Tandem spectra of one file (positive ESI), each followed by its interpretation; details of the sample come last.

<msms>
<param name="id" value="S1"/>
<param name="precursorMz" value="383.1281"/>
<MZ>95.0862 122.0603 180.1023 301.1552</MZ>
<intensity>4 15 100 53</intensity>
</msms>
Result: Formula candidates: C17H23N2O6S+ 0.58. The first would be C17H22N2O6S as [M+H]+. If C17H23N2O6S+: fragments: 301.1552 C17H21N2O3+, 180.1023 C10H14NO2+, 122.0603 C7H8NO+, 95.0862 C7H11+. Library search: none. tR 18.2 min.

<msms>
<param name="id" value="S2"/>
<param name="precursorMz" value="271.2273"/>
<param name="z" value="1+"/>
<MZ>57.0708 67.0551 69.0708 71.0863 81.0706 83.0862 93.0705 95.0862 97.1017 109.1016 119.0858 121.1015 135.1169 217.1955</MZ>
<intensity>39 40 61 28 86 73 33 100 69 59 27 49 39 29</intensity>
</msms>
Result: Ion formula C16H31O3+; adduct and structure open. Class: Fatty Acyls. tR 16.0 min.
Assigned peaks: 57.0708 C4H9+; 67.0551 C5H7+; 69.0708 C5H9+; 71.0863 C5H11+; 81.0706 C6H9+; 83.0862 C6H11+; 93.0705 C7H9+; 95.0862 C7H11+; 97.1017 C7H13+; 109.1016 C8H13+; 119.0858 C9H11+; 121.1015 C9H13+; 135.1169 C10H15+; 217.1955 C16H25+ (loss of 3 H2O)

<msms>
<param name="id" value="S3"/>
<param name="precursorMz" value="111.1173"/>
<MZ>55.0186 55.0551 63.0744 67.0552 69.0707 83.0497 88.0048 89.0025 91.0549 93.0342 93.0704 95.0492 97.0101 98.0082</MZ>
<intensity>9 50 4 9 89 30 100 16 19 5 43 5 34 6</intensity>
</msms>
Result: Ion formula C8H15+; adduct and structure open. tR 16.8 min.

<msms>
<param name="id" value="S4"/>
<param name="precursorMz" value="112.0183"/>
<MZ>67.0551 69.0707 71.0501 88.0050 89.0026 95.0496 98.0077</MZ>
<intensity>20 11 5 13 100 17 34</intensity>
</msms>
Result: No confident formula. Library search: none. tR 15.9 min.

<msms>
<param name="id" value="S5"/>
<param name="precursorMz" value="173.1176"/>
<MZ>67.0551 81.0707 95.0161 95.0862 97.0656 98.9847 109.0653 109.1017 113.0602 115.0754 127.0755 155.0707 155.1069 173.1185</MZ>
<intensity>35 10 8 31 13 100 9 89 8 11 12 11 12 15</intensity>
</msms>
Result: Ion C9H17O3+, likely [M+H]+ of C9H16O3; structure open. tR 17.1 min.
Assigned peaks: 67.0551 C5H7+; 81.0707 C6H9+ (loss of C3H8O3); 95.0862 C7H11+ (loss of C2H6O3); 97.0656 C6H9O+ (loss of C3H8O2); 109.0653 C7H9O+ (loss of C2H8O2); 109.1017 C8H13+ (loss of CH2O2 + H2O); 113.0602 C6H9O2+ (loss of C3H8O); 115.0754 C6H11O2+ (loss of C3H6O); 127.0755 C7H11O2+ (loss of C2H6O); 155.1069 C9H15O2+ (loss of H2O); 173.1185 precursor

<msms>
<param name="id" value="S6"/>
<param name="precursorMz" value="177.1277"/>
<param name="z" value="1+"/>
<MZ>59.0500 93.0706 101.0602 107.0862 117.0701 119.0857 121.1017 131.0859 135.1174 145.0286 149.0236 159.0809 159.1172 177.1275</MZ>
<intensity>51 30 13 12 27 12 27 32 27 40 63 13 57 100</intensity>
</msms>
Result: Ion formula C12H17O+; adduct and structure open. tR 16.5 min.
Assigned peaks: 59.0500 C3H7O+; 93.0706 C7H9+ (loss of C5H8O); 107.0862 C8H11+ (loss of C4H6O); 117.0701 C9H9+ (loss of C3H8O); 119.0857 C9H11+ (loss of C3H6O); 121.1017 C9H13+ (loss of C3H4O); 131.0859 C10H11+ (loss of C2H6O); 135.1174 C10H15+ (loss of C2H2O); 159.1172 C12H15+ (loss of H2O); 177.1275 precursor

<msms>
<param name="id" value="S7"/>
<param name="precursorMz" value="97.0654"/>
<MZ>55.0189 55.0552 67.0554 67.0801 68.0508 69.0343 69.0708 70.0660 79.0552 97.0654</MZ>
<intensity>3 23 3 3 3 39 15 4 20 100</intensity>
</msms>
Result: Precursor loses H2O to 79.0552, CO to 69.0708, C2H4 to 69.0343, C2H2O to 55.0552. Small ions: 79.0552 C6H7+, 69.0708 C5H9+, 69.0343 C4H5O+, 67.0554 C5H7+, 55.0552 C4H7+, 55.0189 C3H3O+. No confident formula. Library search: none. tR 17.1 min.

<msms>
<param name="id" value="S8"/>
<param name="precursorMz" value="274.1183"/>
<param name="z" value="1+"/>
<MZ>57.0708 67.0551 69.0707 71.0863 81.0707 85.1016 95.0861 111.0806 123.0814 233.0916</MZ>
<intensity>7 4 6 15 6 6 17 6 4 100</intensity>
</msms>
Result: Small ions: 95.0861 C7H11+, 85.1016 C6H13+, 81.0707 C6H9+, 71.0863 C5H11+, 69.0707 C5H9+, 57.0708 C4H9+. Formula candidates: C10H22NNaO4P+ 0.10. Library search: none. tR 17.2 min.

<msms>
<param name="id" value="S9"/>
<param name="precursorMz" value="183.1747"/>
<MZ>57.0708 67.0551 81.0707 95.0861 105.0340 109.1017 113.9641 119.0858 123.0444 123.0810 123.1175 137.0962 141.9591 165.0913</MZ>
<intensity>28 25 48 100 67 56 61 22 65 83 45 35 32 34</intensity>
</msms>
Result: Ion C12H23O+, likely [M+H]+ of C12H22O; structure open. tR 16.5 min.

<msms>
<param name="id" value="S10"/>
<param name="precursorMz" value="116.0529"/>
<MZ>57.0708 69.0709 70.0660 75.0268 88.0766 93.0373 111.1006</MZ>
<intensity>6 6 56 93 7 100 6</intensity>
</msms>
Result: Likely aluminium adduct ion: AlC3H9N2O+. tR 18.8 min.

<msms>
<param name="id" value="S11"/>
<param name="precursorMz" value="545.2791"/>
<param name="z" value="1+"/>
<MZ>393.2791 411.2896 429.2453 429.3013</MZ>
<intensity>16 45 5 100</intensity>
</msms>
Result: Ion formula probably C27H45O9S+. Another ion of the same compound would help confirm this. tR 16.7 min.

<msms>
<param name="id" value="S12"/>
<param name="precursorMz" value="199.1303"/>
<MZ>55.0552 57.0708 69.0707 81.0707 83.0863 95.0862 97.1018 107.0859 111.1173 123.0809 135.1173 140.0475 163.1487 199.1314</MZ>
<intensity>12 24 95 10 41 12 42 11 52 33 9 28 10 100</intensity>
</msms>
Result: Small ions: 123.0809 C8H11O+, 57.0708 C4H9+. No confident formula. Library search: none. tR 18.1 min.

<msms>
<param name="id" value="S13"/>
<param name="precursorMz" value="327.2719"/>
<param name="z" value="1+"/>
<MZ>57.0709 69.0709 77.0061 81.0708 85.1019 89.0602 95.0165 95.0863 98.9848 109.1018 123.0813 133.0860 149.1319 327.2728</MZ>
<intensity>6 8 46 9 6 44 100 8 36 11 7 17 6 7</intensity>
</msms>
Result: Small ions: 123.0813 C8H11O+, 109.1018 C8H13+, 95.0863 C7H11+, 89.0602 C4H9O2+, 85.1019 C6H13+, 81.0708 C6H9+, 69.0709 C5H9+, 57.0709 C4H9+. Commonly read as 89.0602 (polyethylene glycol unit), though other structures fit. No confident formula. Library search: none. tR 18.1 min.

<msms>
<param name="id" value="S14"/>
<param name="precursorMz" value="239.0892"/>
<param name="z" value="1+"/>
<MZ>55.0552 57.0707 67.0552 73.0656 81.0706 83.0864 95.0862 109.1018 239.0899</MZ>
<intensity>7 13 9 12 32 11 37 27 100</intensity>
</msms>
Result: Ion C10H16NaO5+, likely [M+Na]+ of C10H16O5; structure open. tR 19.5 min.
Assigned peaks: 55.0552 C4H7+; 57.0707 C4H9+; 67.0552 C5H7+; 73.0656 C4H9O+; 81.0706 C6H9+; 83.0864 C6H11+; 95.0862 C7H11+; 109.1018 C8H13+; 239.0899 precursor

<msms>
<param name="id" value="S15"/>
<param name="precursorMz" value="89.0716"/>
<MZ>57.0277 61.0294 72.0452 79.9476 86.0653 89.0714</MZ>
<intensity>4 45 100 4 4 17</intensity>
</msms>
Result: Precursor loses NH3 to 72.0452. Small ions: 72.0452 C3H6NO+. No confident formula. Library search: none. tR 19.6 min.

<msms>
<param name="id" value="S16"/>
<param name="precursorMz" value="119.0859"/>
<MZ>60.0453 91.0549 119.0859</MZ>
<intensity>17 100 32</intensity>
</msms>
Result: Ion formula C9H11+; adduct and structure open. This scan alone may not settle the call. tR 19.1 min.
Assigned peaks: 91.0549 C7H7+ (loss of C2H4); 119.0859 precursor

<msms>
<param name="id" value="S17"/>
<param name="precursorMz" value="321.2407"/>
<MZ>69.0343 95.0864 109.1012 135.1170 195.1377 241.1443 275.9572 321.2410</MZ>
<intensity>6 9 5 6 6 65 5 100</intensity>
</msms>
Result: Ion formula C18H34NaO3+; adduct and structure open. Another ion of the same compound would help confirm this. tR 17.6 min.

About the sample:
Organism: Mus musculus
MS platform: Q-Exactive
Study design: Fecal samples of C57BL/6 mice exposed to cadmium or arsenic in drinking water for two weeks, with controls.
Sample metadata: medium: drinking water; material: feces; method: nanoLC Q-Exactive positive DDA; time: 2 weeks exposure; strain: C57BL/6
Title: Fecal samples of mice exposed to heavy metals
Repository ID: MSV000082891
